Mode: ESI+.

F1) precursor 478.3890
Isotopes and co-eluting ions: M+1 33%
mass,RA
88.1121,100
Ion formula C29H52NO4+; adduct and structure open. Class: Steroids and steroid derivatives. Confidence 0.91. Observed at 735 s. Collision energy 30.
Peaks: 88.1121: C5H14N+

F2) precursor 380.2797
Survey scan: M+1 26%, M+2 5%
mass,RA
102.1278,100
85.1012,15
Best ion formula, uncertain: C22H38NO4+. Confidence 0.74. Observed at 730 s. Collision energy 30.
Peaks: 102.1278: C6H16N+; 85.1012: C6H13+

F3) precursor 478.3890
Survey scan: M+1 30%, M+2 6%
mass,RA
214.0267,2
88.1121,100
Ion formula C29H52NO4+; adduct and structure open. Class: Steroids and steroid derivatives. Confidence 0.93. Observed at 727 s. Collision energy 30.
Peaks: 88.1121: C5H14N+

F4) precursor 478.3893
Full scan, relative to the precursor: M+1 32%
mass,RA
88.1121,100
Ion formula C29H52NO4+; adduct and structure open. Class: Steroids and steroid derivatives. Confidence 0.91. Observed at 732 s. Collision energy 30.
Peaks: 88.1121: C5H14N+

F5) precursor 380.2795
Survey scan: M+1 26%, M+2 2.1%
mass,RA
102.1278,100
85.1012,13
Best ion formula, uncertain: C22H38NO4+. Confidence 0.82. Observed at 722 s. Collision energy 30.
Peaks: 102.1278: C6H16N+; 85.1012: C6H13+

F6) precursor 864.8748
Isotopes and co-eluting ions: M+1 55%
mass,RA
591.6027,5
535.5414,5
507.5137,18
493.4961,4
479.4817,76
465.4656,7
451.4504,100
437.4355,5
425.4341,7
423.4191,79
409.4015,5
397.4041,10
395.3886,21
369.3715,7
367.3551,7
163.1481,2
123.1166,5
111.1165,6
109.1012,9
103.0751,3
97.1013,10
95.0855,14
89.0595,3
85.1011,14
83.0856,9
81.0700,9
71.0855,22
By mass alone: 111.1165 C8H15+, 109.1012 C8H13+, 97.1013 C7H13+, 95.0855 C7H11+, 85.1011 C6H13+, 83.0856 C6H11+, 81.0700 C6H9+, 71.0855 C5H11+. Observed at 727 s. Collision energy 30.

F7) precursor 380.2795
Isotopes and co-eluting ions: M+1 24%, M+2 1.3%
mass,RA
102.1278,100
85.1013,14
Best ion formula, uncertain: C22H38NO4+. Confidence 0.82. Observed at 727 s. Collision energy 30.
Peaks: 102.1278: C6H16N+; 85.1013: C6H13+

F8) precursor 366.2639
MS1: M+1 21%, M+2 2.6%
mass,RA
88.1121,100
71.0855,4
Best ion formula, uncertain: C21H36NO4+. Confidence 0.74. Observed at 728 s. Collision energy 30.
Peaks: 88.1121: C5H14N+

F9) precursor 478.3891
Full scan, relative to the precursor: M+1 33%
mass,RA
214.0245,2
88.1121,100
Ion formula C29H52NO4+; adduct and structure open. Class: Steroids and steroid derivatives. Confidence 0.93. Observed at 725 s. Collision energy 30.
Peaks: 88.1121: C5H14N+

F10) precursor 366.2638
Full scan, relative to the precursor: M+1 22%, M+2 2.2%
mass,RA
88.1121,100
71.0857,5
Best ion formula, uncertain: C21H36NO4+. Confidence 0.74. Observed at 723 s. Collision energy 30.
Peaks: 88.1121: C5H14N+; 71.0857: C5H11+

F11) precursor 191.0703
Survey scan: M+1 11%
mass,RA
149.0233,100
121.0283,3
Ion formula C11H11O3+; adduct and structure open. Confidence 0.99. Observed at 722 s. Collision energy 30.
Ranked candidates for C11H12O4 [M+H-H2O]+: 2-propoxycarbonylbenzoic acid, CCCOC(=O)c1ccccc1C(=O)O: 0.40; something else: 0.60
Peaks: 149.0233: C8H5O3+ (C3H6 lost)

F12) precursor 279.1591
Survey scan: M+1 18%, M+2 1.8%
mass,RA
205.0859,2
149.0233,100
[M+H]+ of C16H22O4; a weak lead is Dibutyl phthalate, CCCCOC(=O)c1ccccc1C(=O)OCCCC or something close to it. Class: Benzene and substituted derivatives. Confidence 0.57. Observed at 733 s. Collision energy 30.
Ranked candidates for C16H22O4 [M+H]+: Dibutyl phthalate, CCCCOC(=O)c1ccccc1C(=O)OCCCC: 0.44; Diisobutyl phthalate, CC(C)COC(=O)c1ccccc1C(=O)OCC(C)C: 0.06; Octyl hydrogen phthalate, CCCCCCCCOC(=O)c1ccccc1C(=O)O: 0.05; something else: 0.45
Peaks: 149.0233: C8H5O3+

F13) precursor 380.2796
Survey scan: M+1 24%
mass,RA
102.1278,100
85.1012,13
Best ion formula, uncertain: C22H38NO4+. Confidence 0.74. Observed at 732 s. Collision energy 30.
Peaks: 102.1278: C6H16N+; 85.1012: C6H13+

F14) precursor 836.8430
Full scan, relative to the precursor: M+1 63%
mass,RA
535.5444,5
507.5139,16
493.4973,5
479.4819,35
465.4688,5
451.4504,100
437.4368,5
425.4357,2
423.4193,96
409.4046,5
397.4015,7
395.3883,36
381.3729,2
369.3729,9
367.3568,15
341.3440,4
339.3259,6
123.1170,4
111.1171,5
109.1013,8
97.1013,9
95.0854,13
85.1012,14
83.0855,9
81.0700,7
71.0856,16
By mass alone: 111.1171 C8H15+, 109.1013 C8H13+, 97.1013 C7H13+, 95.0854 C7H11+, 85.1012 C6H13+, 83.0855 C6H11+, 81.0700 C6H9+, 71.0856 C5H11+. Observed at 722 s. Collision energy 30.

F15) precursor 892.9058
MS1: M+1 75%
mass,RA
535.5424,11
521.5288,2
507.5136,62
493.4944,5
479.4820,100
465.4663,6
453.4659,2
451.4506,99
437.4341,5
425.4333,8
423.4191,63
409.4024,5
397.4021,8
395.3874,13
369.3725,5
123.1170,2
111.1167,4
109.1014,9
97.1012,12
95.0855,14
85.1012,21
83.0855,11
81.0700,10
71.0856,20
By mass alone: 109.1014 C8H13+, 97.1012 C7H13+, 95.0855 C7H11+, 85.1012 C6H13+, 83.0855 C6H11+, 81.0700 C6H9+, 71.0856 C5H11+. Observed at 732 s. Collision energy 30.

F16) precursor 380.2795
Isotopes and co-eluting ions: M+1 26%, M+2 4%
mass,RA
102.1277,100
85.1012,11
Best ion formula, uncertain: C22H38NO4+. Confidence 0.82. Observed at 725 s. Collision energy 30.
Peaks: 102.1277: C6H16N+; 85.1012: C6H13+

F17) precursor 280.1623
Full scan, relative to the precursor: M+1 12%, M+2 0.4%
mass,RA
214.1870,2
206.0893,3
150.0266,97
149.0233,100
C16H23O4+; most likely C16H22O4 as [M+H]+. No structure assigned. Class: Benzene and substituted derivatives. The selected precursor is its M+1 isotope peak. Confidence 0.72. Observed at 723 s. Collision energy 30.

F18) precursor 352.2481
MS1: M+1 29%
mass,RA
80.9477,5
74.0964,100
Best ion formula, uncertain: C20H34NO4+. This scan alone may not settle the call. Confidence 0.90. Observed at 724 s. Collision energy 30.
Peaks: 74.0964: C4H12N+

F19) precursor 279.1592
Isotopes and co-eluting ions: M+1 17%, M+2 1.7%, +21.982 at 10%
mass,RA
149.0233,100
[M+H]+ of C16H22O4; a weak lead is Dibutyl phthalate, CCCCOC(=O)c1ccccc1C(=O)OCCCC or something close to it. Class: Benzene and substituted derivatives. Confidence 0.57. Observed at 720 s. Collision energy 30.
Ranked candidates for C16H22O4 [M+H]+: Dibutyl phthalate, CCCCOC(=O)c1ccccc1C(=O)OCCCC: 0.44; Diisobutyl phthalate, CC(C)COC(=O)c1ccccc1C(=O)OCC(C)C: 0.06; Octyl hydrogen phthalate, CCCCCCCCOC(=O)c1ccccc1C(=O)O: 0.05; something else: 0.45
Peaks: 149.0233: C8H5O3+

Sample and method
Organism: Homo sapiens
Mass spectrometer: Thermo Q Exactive HF hybrid Orbitrap
Study design: Human iPSC-derived cardiomyocytes with HADHA mutation or knockout were compared with wild type after fatty acid supplementation. Untargeted lipidomics was used to study fatty acid oxidation defects and cardiolipin remodeling.
Treatment: fatty acid supplementation
Mass range: lowmz
Genotype: wild type
Material: iPSC-derived cardiomyocytes
Method: reversed phase C18, positive mode
Time: 12 days
Project: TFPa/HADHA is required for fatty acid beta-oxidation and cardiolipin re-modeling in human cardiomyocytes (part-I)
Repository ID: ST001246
